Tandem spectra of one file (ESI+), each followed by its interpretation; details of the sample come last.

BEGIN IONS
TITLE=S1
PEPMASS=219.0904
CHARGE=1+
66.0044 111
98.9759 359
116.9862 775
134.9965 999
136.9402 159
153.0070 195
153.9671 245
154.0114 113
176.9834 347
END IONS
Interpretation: Probably not a sample metabolite as such: calcium adduct ion, CaC8H19O4+. Confidence 0.91. The spectrum may be mixed. tR 228 s.

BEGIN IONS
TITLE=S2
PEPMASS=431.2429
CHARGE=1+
91.0579 345
135.0802 999 C9H11O+
191.1063 360 C12H15O2+
209.1176 651 C12H17O3+
212.8152 355
END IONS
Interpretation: C25H35O6+; most likely C25H34O6 as [M+H]+. No structure assigned. Class: Benzene and substituted derivatives. Confidence 0.72. tR 233 s.

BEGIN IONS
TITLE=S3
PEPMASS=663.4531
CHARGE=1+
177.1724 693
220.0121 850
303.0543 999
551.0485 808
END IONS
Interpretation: Best ion formula, uncertain: C42H64O4P+. A better scan would help confirm this. Much of the strong signal is not assigned to this ion. tR 226 s.

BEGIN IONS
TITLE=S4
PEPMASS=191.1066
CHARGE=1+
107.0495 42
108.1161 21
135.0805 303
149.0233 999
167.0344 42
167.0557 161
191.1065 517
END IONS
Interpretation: The ion is C12H15O2+. Another ion of the same compound would help confirm this. Much of the strong signal is not assigned to this ion. tR 234 s.

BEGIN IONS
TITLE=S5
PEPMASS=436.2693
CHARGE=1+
117.0550 84 C5H9O3+
135.0804 414 C9H11O+
209.1171 999 C12H17O3+
251.1647 42 C15H23O3+ from *C(C)(C)c1ccc(OCC(O)COC(C)C)cc1
341.0186 42
END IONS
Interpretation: Likely CC(C)OCC(O)COc1ccc(C(C)(C)c2ccc(OCC(O)CO)cc2)cc1 (C24H34O6, [M+NH4]+). Class: Benzene and substituted derivatives. Confidence 0.78. tR 228 s.
Structure candidates for C24H34O6 [M+NH4]+, most likely first: CC(C)OCC(O)COc1ccc(C(C)(C)c2ccc(OCC(O)CO)cc2)cc1 (0.78); other (0.22)

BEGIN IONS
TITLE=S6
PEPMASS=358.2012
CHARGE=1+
135.0804 176 C9H11O+
161.0960 183 C11H13O+
191.1066 999 C12H15O2+ from *C(C)(C)c1ccc(OCC2CO2)cc1
299.8380 43
300.0619 142
END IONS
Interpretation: Likely Bisphenol A diglycidyl ether, CC(C)(c1ccc(OCC2CO2)cc1)c1ccc(OCC2CO2)cc1 (C21H24O4, [M+NH4]+). Class: Benzene and substituted derivatives. Confidence 0.89. tR 230 s.
Structure candidates for C21H24O4 [M+NH4]+, most likely first: Bisphenol A diglycidyl ether, CC(C)(c1ccc(OCC2CO2)cc1)c1ccc(OCC2CO2)cc1 (0.89); other (0.11)

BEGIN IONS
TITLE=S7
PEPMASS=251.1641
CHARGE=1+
75.0449 330 C3H7O2+
81.0042 100
117.0548 196 C5H9O3+
117.0915 262 C6H13O2+
135.0808 912 C9H11O+
149.0238 338
167.0555 999
177.1276 185 C12H17O+
209.1023 195
END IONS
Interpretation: Best ion formula, uncertain: C15H23O3+. Confidence 0.76. tR 232 s.

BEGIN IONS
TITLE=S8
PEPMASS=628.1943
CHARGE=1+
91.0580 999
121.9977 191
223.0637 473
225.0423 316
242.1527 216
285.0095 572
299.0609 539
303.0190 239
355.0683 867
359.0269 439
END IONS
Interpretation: Reads as siloxane background ion. Confidence 0.95. tR 226 s.

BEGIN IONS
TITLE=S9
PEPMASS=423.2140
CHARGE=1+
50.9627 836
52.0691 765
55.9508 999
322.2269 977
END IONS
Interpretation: The ion is C24H32NaO5+. Another ion of the same compound would help confirm this. Much of the strong signal is not assigned to this ion. tR 229 s.

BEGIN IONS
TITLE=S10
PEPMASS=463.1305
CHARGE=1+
78.0499 183
91.0578 864 C4H11S+
167.0548 297 C6H12FO2S+
223.0639 687
225.0428 662
247.9807 267
299.0616 999 C16H13NO3S+•
359.0298 314 C17H9F2N2O3S+
404.9007 275
END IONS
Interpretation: Best ion formula, uncertain: C23H22F3N2O3S+. Confidence 0.90. tR 234 s.

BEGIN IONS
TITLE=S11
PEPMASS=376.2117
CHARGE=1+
135.0803 658 C9H11O+
161.0963 102 C11H13O+
191.1065 999 C12H15O2+ from *C(C)(C)c1ccc(OCC2CO2)cc1
209.1172 625 C12H17O3+ from *C(C)(C)c1ccc(OCC(O)CO)cc1
230.1351 33
237.0587 32
245.9275 36
352.7449 42
END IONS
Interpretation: Likely Bisphenol A (2,3-dihydroxypropyl) glycidyl ether, CC(C)(c1ccc(OCC(O)CO)cc1)c1ccc(OCC2CO2)cc1 (C21H26O5, [M+NH4]+). Class: Benzene and substituted derivatives. Confidence 0.88. tR 228 s.
Structure candidates for C21H26O5 [M+NH4]+, most likely first: Bisphenol A (2,3-dihydroxypropyl) glycidyl ether, CC(C)(c1ccc(OCC(O)CO)cc1)c1ccc(OCC2CO2)cc1 (0.88); other (0.12)

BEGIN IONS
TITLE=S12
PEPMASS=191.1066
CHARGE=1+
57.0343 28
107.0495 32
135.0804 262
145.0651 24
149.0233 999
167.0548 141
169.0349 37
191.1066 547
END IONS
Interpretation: The ion is C12H15O2+. Another ion of the same compound would help confirm this. Much of the strong signal is not assigned to this ion. tR 225 s.

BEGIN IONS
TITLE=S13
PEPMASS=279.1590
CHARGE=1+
57.0707 38
71.0865 87 C5H11+
98.9759 92
116.9860 127
134.9967 86
147.1117 30
149.0233 999 C8H5O3+
167.0343 52 C8H7O4+
177.0436 79
195.0535 50
END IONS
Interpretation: Tentatively MEHP, CCCCC(CC)COC(=O)c1ccccc1C(=O)O (C16H22O4, [M+H]+). Class: Benzene and substituted derivatives. Confidence 0.55. tR 225 s.
Structure candidates for C16H22O4 [M+H]+, most likely first: MEHP, CCCCC(CC)COC(=O)c1ccccc1C(=O)O (0.55); Dibutyl phthalate, CCCCOC(=O)c1ccccc1C(=O)OCCCC (0.08); Octyl hydrogen phthalate, CCCCCCCCOC(=O)c1ccccc1C(=O)O (0.06); Diisobutyl phthalate, CC(C)COC(=O)c1ccccc1C(=O)OCC(C)C (0.04); other (0.27)

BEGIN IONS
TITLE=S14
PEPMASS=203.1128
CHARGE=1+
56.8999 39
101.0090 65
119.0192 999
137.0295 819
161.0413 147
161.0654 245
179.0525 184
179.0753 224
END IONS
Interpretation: Probably not a sample metabolite as such: magnesium adduct ion, MgC8H19O4+. Confidence 0.80. tR 232 s.

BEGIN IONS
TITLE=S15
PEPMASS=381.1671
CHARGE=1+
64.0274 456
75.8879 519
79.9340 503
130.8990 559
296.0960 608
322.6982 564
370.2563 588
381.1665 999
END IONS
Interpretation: The ion is C21H26NaO5+. Another ion of the same compound would help confirm this. Much of the strong signal is not assigned to this ion. tR 228 s.

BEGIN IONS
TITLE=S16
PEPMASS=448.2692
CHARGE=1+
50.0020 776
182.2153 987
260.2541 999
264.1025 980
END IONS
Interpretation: Best ion formula, uncertain: C25H38NO6+. A better scan would help confirm this. Much of the strong signal is not assigned to this ion. tR 232 s.

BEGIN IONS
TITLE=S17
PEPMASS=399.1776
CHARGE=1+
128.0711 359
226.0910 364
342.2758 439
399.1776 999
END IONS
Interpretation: Best ion formula, uncertain: C21H28NaO6+. Another ion of the same compound would help confirm this. Much of the strong signal is not assigned to this ion. tR 227 s.

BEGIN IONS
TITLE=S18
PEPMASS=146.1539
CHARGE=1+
58.0661 138 C3H8N+
86.0971 340 C5H12N+
100.1124 209 C6H14N+
104.0367 96
104.1075 371 C5H14NO+
146.1537 999 C8H20NO+ (precursor)
END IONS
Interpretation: C8H20NO+; most likely C8H19NO as [M+H]+. No structure assigned. Confidence 0.89. tR 226 s.
Structure candidates for C8H19NO [M+H]+, most likely first: N-ethyl-N-propylpropan-1-amine oxide, CCC[N+]([O-])(CC)CCC (0.31); CCCC[N+](C)([O-])CCC (in silico) (0.06); other (0.63)

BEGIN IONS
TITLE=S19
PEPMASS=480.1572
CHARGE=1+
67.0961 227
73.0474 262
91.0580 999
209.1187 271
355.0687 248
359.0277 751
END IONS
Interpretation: Reads as siloxane background ion. Confidence 0.95. tR 227 s.

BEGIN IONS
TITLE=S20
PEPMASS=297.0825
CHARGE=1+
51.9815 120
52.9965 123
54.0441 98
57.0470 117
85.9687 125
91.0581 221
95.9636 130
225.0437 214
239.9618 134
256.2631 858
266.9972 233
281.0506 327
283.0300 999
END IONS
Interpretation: Reads as metal adduct ion. Confidence 0.76. tR 229 s.

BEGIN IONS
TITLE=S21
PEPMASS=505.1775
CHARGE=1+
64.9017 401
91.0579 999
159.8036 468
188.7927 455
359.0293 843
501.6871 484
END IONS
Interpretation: Reads as siloxane background ion. A better scan would help confirm this. Confidence 0.93. tR 229 s.

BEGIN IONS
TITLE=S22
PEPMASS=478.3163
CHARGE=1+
54.0041 55
88.1126 170
135.0804 301 C9H11O+
209.1170 999 C12H17O3+
247.1668 69
251.1635 202
357.8762 67
373.1853 73
END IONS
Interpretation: [M+NH4]+ of C27H40O6; a weak lead is CC(C)OCC(O)COc1ccc(C(C)(C)c2ccc(OCC(O)COC(C)C)cc2)cc1 or something close to it. Class: Benzene and substituted derivatives. Confidence 0.51. tR 227 s.
Structure candidates for C27H40O6 [M+NH4]+, most likely first: CC(C)OCC(O)COc1ccc(C(C)(C)c2ccc(OCC(O)COC(C)C)cc2)cc1 (0.41); other (0.59)

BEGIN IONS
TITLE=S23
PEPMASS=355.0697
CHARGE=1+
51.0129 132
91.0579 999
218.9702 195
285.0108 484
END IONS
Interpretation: Reads as siloxane background ion. A better scan would help confirm this. Confidence 0.93. tR 232 s.

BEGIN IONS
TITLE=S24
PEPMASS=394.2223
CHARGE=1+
60.9673 15
83.0180 15
87.9107 14
135.0805 391 C9H11O+
191.1026 18
209.1172 999 C12H17O3+ from *C(C)(C)c1ccc(OCC(O)CO)cc1
284.8915 18
336.9364 16
END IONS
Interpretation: Likely Bisphenol A bis(2,3-dihydroxypropyl) ether, CC(C)(c1ccc(OCC(O)CO)cc1)c1ccc(OCC(O)CO)cc1 (C21H28O6, [M+NH4]+). Class: Benzene and substituted derivatives. Confidence 0.84. tR 228 s.
Structure candidates for C21H28O6 [M+NH4]+, most likely first: Bisphenol A bis(2,3-dihydroxypropyl) ether, CC(C)(c1ccc(OCC(O)CO)cc1)c1ccc(OCC(O)CO)cc1 (0.84); other (0.16)

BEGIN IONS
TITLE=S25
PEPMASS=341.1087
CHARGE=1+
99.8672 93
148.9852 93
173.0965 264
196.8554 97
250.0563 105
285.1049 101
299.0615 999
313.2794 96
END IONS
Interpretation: Reads as siloxane background ion. Confidence 0.95. tR 231 s.

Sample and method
Source: Homo sapiens
Acquired on: Thermo Scientific Q Exactive Orbitrap
Method: lipidomics positive mode
Clinical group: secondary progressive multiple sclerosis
Material: cerebrospinal fluid
Time: run-in end (before transplantation)
Treatment: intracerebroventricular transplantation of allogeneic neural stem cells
Run details: time group: REND
Dataset: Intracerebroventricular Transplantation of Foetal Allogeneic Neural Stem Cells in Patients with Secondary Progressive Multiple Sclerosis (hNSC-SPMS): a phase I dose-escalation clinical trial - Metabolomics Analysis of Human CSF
